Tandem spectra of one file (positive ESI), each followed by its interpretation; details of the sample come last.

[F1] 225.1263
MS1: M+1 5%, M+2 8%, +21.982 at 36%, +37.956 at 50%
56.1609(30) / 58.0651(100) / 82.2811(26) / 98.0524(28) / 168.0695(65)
Ion C8H21N2O3S+, likely [M+H]+ of C8H20N2O3S; structure open. Confidence 0.75. Observed at 633 s. CE 50.
Peak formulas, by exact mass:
168.0695 C5H14NO3S+ loss of C3H7N
58.0651 C3H8N+ loss of C5H13NO3S

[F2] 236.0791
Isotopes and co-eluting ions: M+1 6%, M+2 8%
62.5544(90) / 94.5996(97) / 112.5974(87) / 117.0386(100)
Ion formula C9H15KN3O2+; adduct and structure open. Another ion of the same compound would help confirm this. Some main peaks are unassigned, so the spectrum may be mixed. Observed at 633 s. CE 50.

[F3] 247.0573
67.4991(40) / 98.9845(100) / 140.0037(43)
Ion formula C6H16O8P+; adduct and structure open. This scan alone may not settle the call. Confidence 0.94. The spectrum may be mixed. Observed at 633 s. CE 50.
Peak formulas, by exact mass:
98.9845 H4O4P+ loss of C6H12O4
Possible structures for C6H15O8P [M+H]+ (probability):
glycero-3-phospho-(1'-glycerol), O=P(O)(OCC(O)CO)OCC(O)CO, p=0.35
O=P(O)(OCC(O)CO)OC(CO)CO, p=0.04
not listed, p=0.61

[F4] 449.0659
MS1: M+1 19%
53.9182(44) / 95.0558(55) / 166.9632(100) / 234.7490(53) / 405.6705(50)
Likely inorganic or metal-containing ion. Confidence 0.65. Observed at 633 s. CE 50.

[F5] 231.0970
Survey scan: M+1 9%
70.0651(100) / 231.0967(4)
Ion C9H15N2O5+, likely [M+H]+ of C9H14N2O5; structure open. Likely class: Carboxylic acids and derivatives. Confidence 0.72. Observed at 633 s. CE 50.
Peak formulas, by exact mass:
231.0967 C9H15N2O5+ (precursor)
70.0651 C4H8N+ loss of C5H7NO5

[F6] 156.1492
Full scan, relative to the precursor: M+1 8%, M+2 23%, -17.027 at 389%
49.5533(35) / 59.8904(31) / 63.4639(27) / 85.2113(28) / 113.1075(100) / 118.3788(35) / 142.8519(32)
Ion C8H18N3+, likely [M+H]+ of C8H17N3; structure open. Some main peaks are unassigned, so the spectrum may be mixed. Observed at 634 s. CE 50.

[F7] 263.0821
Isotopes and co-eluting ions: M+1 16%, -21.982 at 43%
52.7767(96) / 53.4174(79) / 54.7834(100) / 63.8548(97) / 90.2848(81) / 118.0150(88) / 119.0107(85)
Ion formula C8H20KN2O3S+; adduct and structure open. Another ion of the same compound would help confirm this. Some main peaks are unassigned, so the spectrum may be mixed. Observed at 634 s. CE 50.

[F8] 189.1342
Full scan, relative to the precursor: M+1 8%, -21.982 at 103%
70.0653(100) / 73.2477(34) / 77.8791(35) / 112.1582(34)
Ion formula C7H17N4O2+; adduct and structure open. This scan alone may not settle the call. Observed at 635 s. CE 50.

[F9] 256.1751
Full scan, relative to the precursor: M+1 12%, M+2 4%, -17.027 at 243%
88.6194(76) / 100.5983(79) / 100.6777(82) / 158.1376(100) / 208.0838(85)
Ion formula C10H26NO6+; adduct and structure open. Another ion of the same compound would help confirm this. Some main peaks are unassigned, so the spectrum may be mixed. Observed at 635 s. CE 50.

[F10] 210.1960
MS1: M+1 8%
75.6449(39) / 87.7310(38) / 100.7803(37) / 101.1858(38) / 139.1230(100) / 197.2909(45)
Ion formula C12H24N3+; adduct and structure open. This scan alone may not settle the call. Some main peaks are unassigned, so the spectrum may be mixed. Observed at 635 s. CE 50.

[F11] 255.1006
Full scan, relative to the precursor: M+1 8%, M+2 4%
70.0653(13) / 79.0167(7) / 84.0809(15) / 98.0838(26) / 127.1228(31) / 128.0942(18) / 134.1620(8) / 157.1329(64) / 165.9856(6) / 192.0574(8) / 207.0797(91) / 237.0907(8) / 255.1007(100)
Tentative composition C8H19N2O5S+. This scan alone may not settle the call. Confidence 0.77. Observed at 635 s. CE 50.
Peak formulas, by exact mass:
255.1007 C8H19N2O5S+ (precursor)
237.0907 C8H17N2O4S+ loss of H2O
207.0797 C7H15N2O3S+ loss of CH4O2
157.1329 C8H17N2O+ loss of H2O4S
127.1228 C7H15N2+ loss of CH4O5S
84.0809 C5H10N+ loss of C3H9NO5S
70.0653 C4H8N+ loss of C4H11NO5S

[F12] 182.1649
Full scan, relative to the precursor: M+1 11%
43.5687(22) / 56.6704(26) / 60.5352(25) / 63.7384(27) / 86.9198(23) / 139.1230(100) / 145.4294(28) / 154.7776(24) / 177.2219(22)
Ion C10H20N3+, likely [M+H]+ of C10H19N3; structure open. Some main peaks are unassigned, so the spectrum may be mixed. Observed at 636 s. CE 50.

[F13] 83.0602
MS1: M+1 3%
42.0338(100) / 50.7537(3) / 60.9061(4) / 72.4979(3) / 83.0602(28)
Ion formula C4H7N2+; adduct and structure open. This scan alone may not settle the call. Confidence 0.97. Observed at 636 s. CE 50.
Peak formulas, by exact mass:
83.0602 C4H7N2+ (precursor)
42.0338 C2H4N+ loss of C2H3N

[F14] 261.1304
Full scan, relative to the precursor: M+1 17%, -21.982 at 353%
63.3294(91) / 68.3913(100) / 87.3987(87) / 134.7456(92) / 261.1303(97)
Ion formula C10H22NaO6+; adduct and structure open. Another ion of the same compound would help confirm this. Some main peaks are unassigned, so the spectrum may be mixed. Observed at 636 s. CE 50.

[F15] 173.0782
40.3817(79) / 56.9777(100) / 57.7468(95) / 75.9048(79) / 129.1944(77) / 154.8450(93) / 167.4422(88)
Ion formula C6H14NaO4+; adduct and structure open. Another ion of the same compound would help confirm this. Some main peaks are unassigned, so the spectrum may be mixed. The spectrum may be mixed. Observed at 636 s. CE 50.

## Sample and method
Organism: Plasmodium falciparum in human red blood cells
Instrument: Thermo Orbitrap Exploris 240
Health: infected
Dose: 41 µM
Strain: PfD7-GFP
Material: red blood cells
Time: 8 h
Sample: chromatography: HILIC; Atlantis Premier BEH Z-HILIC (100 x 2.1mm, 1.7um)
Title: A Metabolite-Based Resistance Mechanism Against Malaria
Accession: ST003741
